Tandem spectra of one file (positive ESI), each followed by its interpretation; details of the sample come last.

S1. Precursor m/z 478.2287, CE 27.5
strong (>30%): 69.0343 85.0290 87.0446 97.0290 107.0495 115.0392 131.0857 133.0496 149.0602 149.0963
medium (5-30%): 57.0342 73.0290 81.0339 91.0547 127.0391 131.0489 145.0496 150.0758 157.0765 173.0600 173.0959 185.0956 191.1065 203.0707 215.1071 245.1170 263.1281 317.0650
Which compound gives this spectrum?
Likely CC(CCc1ccc(O)cc1)OC1OC(COC2OCC(O)(CO)C2O)C(O)C(O)C1O or a close isomer (C21H32O11, [M+NH4]+). Class: Fatty Acyls. (p = 0.88).
Structure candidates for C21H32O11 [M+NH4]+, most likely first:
- CC(CCc1ccc(O)cc1)OC1OC(COC2OC(CO)C(O)C2O)C(O)C(O)C1O: 20%
- CC(CCc1ccc(O)cc1)OC1OC(COC2OCC(O)(CO)C2O)C(O)C(O)C1O: 8%
- CC(CCc1ccc(O)cc1)OC1OC(COC2OCC(O)C(O)C2O)C(O)C(O)C1O: 7%
- none of these: 65%
Fragment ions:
- 245.1170 C15H17O3+
- 215.1071 C14H15O2+
- 203.0707 C12H11O3+
- 191.1065 C12H15O2+
- 185.0956 C13H13O+
- 173.0959 C12H13O+
- 173.0600 C11H9O2+
- 150.0758 C5H12NO4+
- 149.0963 C10H13O+
- 149.0602 C9H9O2+
- 145.0496 C6H9O4+
- 133.0496 C5H9O4+
- 131.0857 C10H11+
- 131.0489 C9H7O+
- 127.0391 C6H7O3+
- 115.0392 C5H7O3+
- 107.0495 C7H7O+
- 97.0290 C5H5O2+
- 91.0547 C7H7+
- 87.0446 C4H7O2+
- 85.0290 C4H5O2+
- 81.0339 C5H5O+
- 73.0290 C3H5O2+
- 69.0343 C4H5O+
- 57.0342 C3H5O+

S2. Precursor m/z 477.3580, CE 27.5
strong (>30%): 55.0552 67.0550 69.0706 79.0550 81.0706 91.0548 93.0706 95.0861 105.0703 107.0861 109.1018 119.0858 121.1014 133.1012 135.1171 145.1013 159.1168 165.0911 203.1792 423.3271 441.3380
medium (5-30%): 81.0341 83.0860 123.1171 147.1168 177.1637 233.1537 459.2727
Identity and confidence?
Likely formula C29H48O5 ([M+H]+, ion C29H49O5+). Class: Steroids and steroid derivatives. (p = 0.82).
Fragment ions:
- 441.3380 C29H45O3+ (2 H2O lost)
- 423.3271 C29H43O2+ (3 H2O lost)
- 233.1537 C15H21O2+
- 203.1792 C15H23+
- 177.1637 C13H21+
- 165.0911 C10H13O2+
- 159.1168 C12H15+
- 147.1168 C11H15+
- 145.1013 C11H13+
- 135.1171 C10H15+
- 133.1012 C10H13+
- 123.1171 C9H15+
- 121.1014 C9H13+
- 119.0858 C9H11+
- 109.1018 C8H13+
- 107.0861 C8H11+
- 105.0703 C8H9+
- 95.0861 C7H11+
- 93.0706 C7H9+
- 91.0548 C7H7+
- 83.0860 C6H11+
- 81.0706 C6H9+
- 81.0341 C5H5O+
- 79.0550 C6H7+
- 69.0706 C5H9+
- 67.0550 C5H7+
- 55.0552 C4H7+

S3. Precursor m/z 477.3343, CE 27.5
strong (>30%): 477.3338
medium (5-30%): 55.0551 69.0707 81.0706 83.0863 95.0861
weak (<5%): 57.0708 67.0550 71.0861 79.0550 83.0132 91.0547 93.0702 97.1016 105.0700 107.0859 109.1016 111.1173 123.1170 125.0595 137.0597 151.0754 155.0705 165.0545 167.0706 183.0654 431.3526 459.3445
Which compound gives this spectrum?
Low-mass fragments fit 167.0706 C9H11O3+, 155.0705 C8H11O3+, 123.1170 C9H15+, 111.1173 C8H15+, 109.1016 C8H13+, 107.0859 C8H11+, 105.0700 C8H9+, 97.1016 C7H13+, 95.0861 C7H11+, 93.0702 C7H9+, 91.0547 C7H7+, 83.0132 C4H3O2+, 71.0861 C5H11+.

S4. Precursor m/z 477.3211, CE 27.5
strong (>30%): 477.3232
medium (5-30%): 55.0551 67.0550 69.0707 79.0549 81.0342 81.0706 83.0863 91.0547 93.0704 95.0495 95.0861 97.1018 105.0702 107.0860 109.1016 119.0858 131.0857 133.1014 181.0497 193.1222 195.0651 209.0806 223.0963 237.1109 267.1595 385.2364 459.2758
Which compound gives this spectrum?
Tentative composition C28H45O6+. (p = 0.63).
Fragment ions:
- 477.3232 C28H45O6+ precursor
- 267.1595 C15H23O4+
- 223.0963 C12H15O4+
- 209.0806 C11H13O4+
- 195.0651 C10H11O4+
- 193.1222 C12H17O2+
- 181.0497 C9H9O4+
- 133.1014 C10H13+
- 131.0857 C10H11+
- 119.0858 C9H11+
- 109.1016 C8H13+
- 107.0860 C8H11+
- 105.0702 C8H9+
- 97.1018 C7H13+
- 95.0861 C7H11+
- 95.0495 C6H7O+
- 93.0704 C7H9+
- 91.0547 C7H7+
- 83.0863 C6H11+
- 81.0706 C6H9+
- 81.0342 C5H5O+
- 79.0549 C6H7+
- 69.0707 C5H9+
- 67.0550 C5H7+
- 55.0551 C4H7+

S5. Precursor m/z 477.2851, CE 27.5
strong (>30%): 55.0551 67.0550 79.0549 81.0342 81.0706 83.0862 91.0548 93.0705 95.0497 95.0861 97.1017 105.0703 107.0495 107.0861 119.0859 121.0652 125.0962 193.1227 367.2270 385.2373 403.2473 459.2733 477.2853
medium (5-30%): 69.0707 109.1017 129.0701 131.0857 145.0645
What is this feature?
Ion formula C27H41O7+; adduct and structure open. (p = 0.95).
Fragment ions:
- 477.2853 C27H41O7+ precursor
- 385.2373 C24H33O4+ (C3H8O3 lost)
- 367.2270 C24H31O3+
- 193.1227 C12H17O2+
- 145.0645 C10H9O+
- 131.0857 C10H11+
- 129.0701 C10H9+
- 125.0962 C8H13O+
- 121.0652 C8H9O+
- 119.0859 C9H11+
- 109.1017 C8H13+
- 107.0861 C8H11+
- 107.0495 C7H7O+
- 105.0703 C8H9+
- 97.1017 C7H13+
- 95.0861 C7H11+
- 95.0497 C6H7O+
- 93.0705 C7H9+
- 91.0548 C7H7+
- 83.0862 C6H11+
- 81.0706 C6H9+
- 81.0342 C5H5O+
- 79.0549 C6H7+
- 69.0707 C5H9+
- 67.0550 C5H7+
- 55.0551 C4H7+

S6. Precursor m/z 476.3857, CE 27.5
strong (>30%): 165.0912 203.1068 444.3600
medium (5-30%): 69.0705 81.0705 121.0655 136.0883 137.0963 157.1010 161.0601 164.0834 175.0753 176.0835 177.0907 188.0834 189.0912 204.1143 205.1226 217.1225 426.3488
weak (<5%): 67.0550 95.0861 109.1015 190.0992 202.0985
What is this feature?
Mass differences fit CH4O to 444.3600. Low-mass fragments fit 137.0963 C9H13O+, 121.0655 C8H9O+. Tentative formulas, best first: C26H55NO4P+, score 0.08.

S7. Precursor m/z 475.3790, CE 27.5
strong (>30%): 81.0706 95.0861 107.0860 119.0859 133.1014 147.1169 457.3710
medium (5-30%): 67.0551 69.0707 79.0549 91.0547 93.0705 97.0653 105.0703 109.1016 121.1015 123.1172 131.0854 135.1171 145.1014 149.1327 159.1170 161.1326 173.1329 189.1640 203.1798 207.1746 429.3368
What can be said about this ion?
Ion formula C30H51O4+; adduct and structure open. (p = 0.99).
Fragment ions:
- 429.3368 C28H45O3+ (C2H6O lost)
- 207.1746 C14H23O+
- 203.1798 C15H23+
- 189.1640 C14H21+
- 173.1329 C13H17+
- 161.1326 C12H17+
- 159.1170 C12H15+
- 149.1327 C11H17+
- 147.1169 C11H15+
- 145.1014 C11H13+
- 135.1171 C10H15+
- 133.1014 C10H13+
- 131.0854 C10H11+
- 123.1172 C9H15+
- 121.1015 C9H13+
- 119.0859 C9H11+
- 109.1016 C8H13+
- 107.0860 C8H11+
- 105.0703 C8H9+
- 97.0653 C6H9O+
- 95.0861 C7H11+
- 93.0705 C7H9+
- 91.0547 C7H7+
- 81.0706 C6H9+
- 79.0549 C6H7+
- 69.0707 C5H9+
- 67.0551 C5H7+

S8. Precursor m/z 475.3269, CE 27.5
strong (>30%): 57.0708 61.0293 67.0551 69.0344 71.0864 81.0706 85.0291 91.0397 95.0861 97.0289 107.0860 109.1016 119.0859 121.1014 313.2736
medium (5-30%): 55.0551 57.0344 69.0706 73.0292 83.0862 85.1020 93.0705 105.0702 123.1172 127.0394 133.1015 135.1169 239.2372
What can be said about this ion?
Mass differences fit C6H10O5 to 313.2736. Low-mass fragments fit 135.1169 C10H15+, 133.1015 C10H13+, 127.0394 C6H7O3+, 123.1172 C9H15+, 121.1014 C9H13+, 119.0859 C9H11+, 109.1016 C8H13+, 107.0860 C8H11+, 105.0702 C8H9+, 97.0289 C5H5O2+, 95.0861 C7H11+, 93.0705 C7H9+.

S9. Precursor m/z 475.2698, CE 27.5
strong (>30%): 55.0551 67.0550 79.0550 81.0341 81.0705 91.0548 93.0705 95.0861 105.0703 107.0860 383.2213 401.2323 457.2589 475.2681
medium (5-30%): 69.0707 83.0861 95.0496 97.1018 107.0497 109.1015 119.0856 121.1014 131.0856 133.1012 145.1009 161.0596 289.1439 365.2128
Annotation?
Ion formula C27H39O7+; adduct and structure open. (p = 0.97).
Fragment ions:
- 475.2681 C27H39O7+ precursor
- 457.2589 C27H37O6+ (H2O lost)
- 401.2323 C24H33O5+ (C3H6O2 lost)
- 365.2128 C24H29O3+
- 289.1439 C17H21O4+
- 161.0596 C10H9O2+
- 145.1009 C11H13+
- 133.1012 C10H13+
- 131.0856 C10H11+
- 121.1014 C9H13+
- 119.0856 C9H11+
- 109.1015 C8H13+
- 107.0860 C8H11+
- 107.0497 C7H7O+
- 105.0703 C8H9+
- 97.1018 C7H13+
- 95.0861 C7H11+
- 95.0496 C6H7O+
- 93.0705 C7H9+
- 91.0548 C7H7+
- 83.0861 C6H11+
- 81.0705 C6H9+
- 81.0341 C5H5O+
- 79.0550 C6H7+
- 69.0707 C5H9+
- 67.0550 C5H7+
- 55.0551 C4H7+

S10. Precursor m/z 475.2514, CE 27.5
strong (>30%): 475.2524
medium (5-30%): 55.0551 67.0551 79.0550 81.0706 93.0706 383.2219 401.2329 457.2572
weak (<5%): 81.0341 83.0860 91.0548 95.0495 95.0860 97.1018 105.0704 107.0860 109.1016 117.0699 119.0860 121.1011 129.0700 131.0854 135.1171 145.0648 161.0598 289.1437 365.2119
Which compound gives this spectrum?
Low-mass fragments fit 145.0648 C10H9O+, 135.1171 C10H15+, 131.0854 C10H11+, 129.0700 C10H9+, 121.1011 C9H13+, 119.0860 C9H11+, 117.0699 C9H9+, 109.1016 C8H13+, 107.0860 C8H11+, 105.0704 C8H9+, 97.1018 C7H13+, 95.0860 C7H11+, 95.0495 C6H7O+, 91.0548 C7H7+, 83.0860 C6H11+, 81.0341 C5H5O+. Commonly read as 91.0548 (benzyl or tropylium), though other structures fit.

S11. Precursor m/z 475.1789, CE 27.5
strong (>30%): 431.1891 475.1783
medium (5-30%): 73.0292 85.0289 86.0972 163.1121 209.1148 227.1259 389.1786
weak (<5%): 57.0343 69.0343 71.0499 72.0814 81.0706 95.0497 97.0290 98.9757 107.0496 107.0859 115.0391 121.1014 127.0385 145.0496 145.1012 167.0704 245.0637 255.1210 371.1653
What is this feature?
Mass differences fit CO2 to 431.1891, C3H2O3 to 389.1786. Low-mass fragments fit 163.1121 C11H15O+, 145.1012 C11H13+, 115.0391 C5H7O3+, 107.0859 C8H11+, 107.0496 C7H7O+, 97.0290 C5H5O2+, 95.0497 C6H7O+, 85.0289 C4H5O2+.

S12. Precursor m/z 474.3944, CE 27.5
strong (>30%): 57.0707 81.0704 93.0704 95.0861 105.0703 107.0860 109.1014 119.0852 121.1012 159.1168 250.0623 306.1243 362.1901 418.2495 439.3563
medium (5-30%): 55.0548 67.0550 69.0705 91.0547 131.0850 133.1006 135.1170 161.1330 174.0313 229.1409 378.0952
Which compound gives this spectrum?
Low-mass fragments fit 161.1330 C12H17+, 159.1168 C12H15+, 135.1170 C10H15+, 121.1012 C9H13+, 109.1014 C8H13+, 107.0860 C8H11+, 105.0703 C8H9+, 95.0861 C7H11+, 93.0704 C7H9+, 91.0547 C7H7+, 81.0704 C6H9+, 55.0548 C4H7+. Commonly read as 91.0547 (benzyl or tropylium), though other structures fit.

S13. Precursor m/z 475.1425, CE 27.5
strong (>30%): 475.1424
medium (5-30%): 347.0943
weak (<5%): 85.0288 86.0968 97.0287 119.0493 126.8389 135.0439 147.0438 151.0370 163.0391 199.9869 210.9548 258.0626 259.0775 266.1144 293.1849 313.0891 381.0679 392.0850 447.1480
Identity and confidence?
Mass differences fit CO to 447.1480, C6H10O5 to 313.0891, C12H20O10 to 151.0370. Low-mass fragments fit 97.0287 C5H5O2+, 86.0968 C5H12N+, 85.0288 C4H5O2+.

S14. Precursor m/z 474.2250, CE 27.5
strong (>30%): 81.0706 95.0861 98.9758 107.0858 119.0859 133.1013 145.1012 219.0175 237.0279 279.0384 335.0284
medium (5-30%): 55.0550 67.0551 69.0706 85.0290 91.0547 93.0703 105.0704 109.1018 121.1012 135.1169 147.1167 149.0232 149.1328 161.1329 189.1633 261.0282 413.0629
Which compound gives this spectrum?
Low-mass fragments fit 161.1329 C12H17+, 149.1328 C11H17+, 149.0232 C8H5O3+, 145.1012 C11H13+, 135.1169 C10H15+, 133.1013 C10H13+, 121.1012 C9H13+, 119.0859 C9H11+, 109.1018 C8H13+, 107.0858 C8H11+, 105.0704 C8H9+, 95.0861 C7H11+, 93.0703 C7H9+, 91.0547 C7H7+, 85.0290 C4H5O2+. Commonly read as 149.0232 (phthalate), 91.0547 (benzyl or tropylium), though other structures fit.

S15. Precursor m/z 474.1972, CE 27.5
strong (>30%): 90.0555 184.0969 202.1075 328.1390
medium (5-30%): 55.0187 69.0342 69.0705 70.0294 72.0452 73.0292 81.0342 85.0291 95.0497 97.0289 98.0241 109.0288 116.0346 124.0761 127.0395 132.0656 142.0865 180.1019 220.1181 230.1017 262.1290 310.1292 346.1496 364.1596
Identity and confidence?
Likely formula C21H31NO11 ([M+H]+, ion C21H32NO11+). (p = 0.86).
Fragment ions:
- 346.1496 C15H24NO8+
- 328.1390 C15H22NO7+
- 310.1292 C15H20NO6+
- 262.1290 C11H20NO6+
- 220.1181 C9H18NO5+
- 202.1075 C9H16NO4+
- 184.0969 C9H14NO3+
- 180.1019 C10H14NO2+
- 142.0865 C7H12NO2+
- 132.0656 C5H10NO3+
- 127.0395 C6H7O3+
- 124.0761 C7H10NO+
- 116.0346 C4H6NO3+
- 109.0288 C6H5O2+
- 98.0241 C4H4NO2+
- 97.0289 C5H5O2+
- 95.0497 C6H7O+
- 90.0555 C3H8NO2+
- 85.0291 C4H5O2+
- 81.0342 C5H5O+
- 73.0292 C3H5O2+
- 72.0452 C3H6NO+
- 70.0294 C3H4NO+
- 69.0705 C5H9+
- 69.0342 C4H5O+
- 55.0187 C3H3O+

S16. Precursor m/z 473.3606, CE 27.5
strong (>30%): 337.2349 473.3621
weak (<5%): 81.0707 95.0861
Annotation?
Tentative formulas, best first: C28H50NaO4+, score 0.15.

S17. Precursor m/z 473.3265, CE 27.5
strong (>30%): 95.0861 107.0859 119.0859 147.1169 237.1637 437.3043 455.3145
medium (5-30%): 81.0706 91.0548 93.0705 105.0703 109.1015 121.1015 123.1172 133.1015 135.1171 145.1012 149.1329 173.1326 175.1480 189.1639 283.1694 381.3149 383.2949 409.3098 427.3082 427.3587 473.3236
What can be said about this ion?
Ion formula C29H45O5+; adduct and structure open. (p = 1.00).
Fragment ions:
- 473.3236 C29H45O5+ precursor
- 409.3098 C28H41O2+ (CH2O2 + H2O lost)
- 383.2949 C26H39O2+ (C3H6O3 lost)
- 381.3149 C27H41O+ (C2H4O4 lost)
- 283.1694 C19H23O2+
- 237.1637 C18H21+
- 189.1639 C14H21+
- 175.1480 C13H19+
- 173.1326 C13H17+
- 149.1329 C11H17+
- 147.1169 C11H15+
- 145.1012 C11H13+
- 135.1171 C10H15+
- 133.1015 C10H13+
- 123.1172 C9H15+
- 121.1015 C9H13+
- 119.0859 C9H11+
- 109.1015 C8H13+
- 107.0859 C8H11+
- 105.0703 C8H9+
- 95.0861 C7H11+
- 93.0705 C7H9+
- 91.0548 C7H7+
- 81.0706 C6H9+

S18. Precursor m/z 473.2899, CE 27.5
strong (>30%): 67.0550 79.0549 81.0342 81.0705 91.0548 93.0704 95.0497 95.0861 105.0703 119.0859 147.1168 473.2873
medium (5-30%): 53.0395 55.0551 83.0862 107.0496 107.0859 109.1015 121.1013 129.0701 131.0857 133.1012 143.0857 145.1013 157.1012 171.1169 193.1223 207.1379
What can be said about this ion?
Low-mass fragments fit 171.1169 C13H15+, 157.1012 C12H13+, 147.1168 C11H15+, 145.1013 C11H13+, 143.0857 C11H11+, 133.1012 C10H13+, 131.0857 C10H11+, 129.0701 C10H9+, 121.1013 C9H13+, 119.0859 C9H11+, 109.1015 C8H13+, 107.0859 C8H11+, 107.0496 C7H7O+, 105.0703 C8H9+, 95.0861 C7H11+, 95.0497 C6H7O+, 93.0704 C7H9+, 91.0548 C7H7+, 83.0862 C6H11+. Commonly read as 91.0548 (benzyl or tropylium), though other structures fit.

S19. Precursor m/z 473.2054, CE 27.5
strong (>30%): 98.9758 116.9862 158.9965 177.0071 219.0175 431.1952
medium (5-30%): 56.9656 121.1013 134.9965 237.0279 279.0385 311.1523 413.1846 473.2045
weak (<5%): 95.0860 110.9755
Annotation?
Mass differences fit C2H2O to 431.1952, C2H4O2 to 413.1846. Low-mass fragments fit 121.1013 C9H13+.

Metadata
Species named by the depositors: Ilex latifolia
Instrument: Q Exactive
Title: Reference metabolome of Ilex latifolia, several tissues, redundant spectra removed
